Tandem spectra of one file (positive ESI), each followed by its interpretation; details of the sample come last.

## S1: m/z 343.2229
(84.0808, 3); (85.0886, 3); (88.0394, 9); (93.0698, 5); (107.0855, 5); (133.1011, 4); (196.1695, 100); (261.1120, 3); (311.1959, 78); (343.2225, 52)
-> By mass alone: 107.0855 C8H11+, 88.0394 C3H6NO2+. Retention 254 s.

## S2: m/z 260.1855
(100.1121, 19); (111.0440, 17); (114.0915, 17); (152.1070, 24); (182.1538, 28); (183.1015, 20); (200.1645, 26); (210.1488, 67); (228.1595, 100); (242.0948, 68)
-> By mass alone: 114.0915 C6H12NO+, 100.1121 C6H14N+. Retention 289 s.

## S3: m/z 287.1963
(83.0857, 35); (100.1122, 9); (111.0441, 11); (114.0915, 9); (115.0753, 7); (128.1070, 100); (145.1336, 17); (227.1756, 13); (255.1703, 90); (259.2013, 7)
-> By mass alone: 145.1336 C7H17N2O+, 128.1070 C7H14NO+, 115.0753 C6H11O2+, 114.0915 C6H12NO+, 111.0441 C6H7O2+, 100.1122 C6H14N+, 83.0857 C6H11+. Retention 285 s.

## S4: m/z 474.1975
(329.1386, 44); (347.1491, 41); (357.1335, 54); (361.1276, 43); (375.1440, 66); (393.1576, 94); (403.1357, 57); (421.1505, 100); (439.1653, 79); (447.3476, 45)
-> No annotation. Retention 270 s.

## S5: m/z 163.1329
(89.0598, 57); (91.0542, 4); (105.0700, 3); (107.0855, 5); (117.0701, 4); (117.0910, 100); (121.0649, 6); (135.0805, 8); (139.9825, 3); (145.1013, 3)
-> By mass alone: 117.0910 C6H13O2+, 89.0598 C4H9O2+. Often a marker: 89.0598 (polyethylene glycol unit); isomers are possible. Retention 276 s.

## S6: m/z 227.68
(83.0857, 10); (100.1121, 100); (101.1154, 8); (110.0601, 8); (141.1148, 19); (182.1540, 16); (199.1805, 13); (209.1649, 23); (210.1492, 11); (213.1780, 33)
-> Unassigned. Retention 281 s.

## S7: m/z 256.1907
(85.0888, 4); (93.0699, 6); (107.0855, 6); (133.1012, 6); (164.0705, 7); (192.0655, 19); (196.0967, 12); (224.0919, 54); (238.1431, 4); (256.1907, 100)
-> By mass alone: 107.0855 C8H11+, 93.0699 C7H9+. Retention 282 s.

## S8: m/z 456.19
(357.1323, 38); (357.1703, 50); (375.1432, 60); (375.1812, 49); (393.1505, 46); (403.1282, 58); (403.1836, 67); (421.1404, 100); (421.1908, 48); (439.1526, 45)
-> Likely metal adduct ion. Retention 327 s.

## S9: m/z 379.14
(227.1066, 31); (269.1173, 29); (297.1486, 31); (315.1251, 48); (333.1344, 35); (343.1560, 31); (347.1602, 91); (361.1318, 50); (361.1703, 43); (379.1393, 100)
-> Unknown. Retention 271 s.

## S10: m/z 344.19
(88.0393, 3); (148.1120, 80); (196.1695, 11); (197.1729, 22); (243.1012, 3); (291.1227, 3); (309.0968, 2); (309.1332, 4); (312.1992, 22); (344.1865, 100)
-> By mass alone: 148.1120 C10H14N+. Retention 252 s.

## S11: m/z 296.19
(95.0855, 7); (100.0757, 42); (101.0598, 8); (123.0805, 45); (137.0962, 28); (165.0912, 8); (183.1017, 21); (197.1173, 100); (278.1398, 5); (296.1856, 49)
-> By mass alone: 95.0855 C7H11+. Retention 319 s.

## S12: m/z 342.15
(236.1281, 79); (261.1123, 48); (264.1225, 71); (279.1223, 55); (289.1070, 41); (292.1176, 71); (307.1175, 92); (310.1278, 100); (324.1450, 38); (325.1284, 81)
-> No confident match or formula. Retention 263 s.

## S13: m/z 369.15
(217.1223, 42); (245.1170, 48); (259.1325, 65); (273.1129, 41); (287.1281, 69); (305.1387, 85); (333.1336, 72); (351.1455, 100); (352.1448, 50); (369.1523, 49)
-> No annotation. Retention 298 s.

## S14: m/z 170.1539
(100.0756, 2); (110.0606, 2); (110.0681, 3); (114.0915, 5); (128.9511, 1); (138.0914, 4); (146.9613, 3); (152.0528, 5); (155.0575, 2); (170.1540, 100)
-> By mass alone: 114.0915 C6H12NO+, 100.0756 C5H10NO+. Retention 287 s.

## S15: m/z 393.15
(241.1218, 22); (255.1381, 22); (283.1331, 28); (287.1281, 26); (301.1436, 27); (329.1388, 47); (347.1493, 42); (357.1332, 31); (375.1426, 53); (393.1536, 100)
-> Reads as calcium adduct ion (CaC15H31NO6S+). Retention 313 s.

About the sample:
Source given for the study: environmental samples
Mass spectrometer: Q Exactive
Study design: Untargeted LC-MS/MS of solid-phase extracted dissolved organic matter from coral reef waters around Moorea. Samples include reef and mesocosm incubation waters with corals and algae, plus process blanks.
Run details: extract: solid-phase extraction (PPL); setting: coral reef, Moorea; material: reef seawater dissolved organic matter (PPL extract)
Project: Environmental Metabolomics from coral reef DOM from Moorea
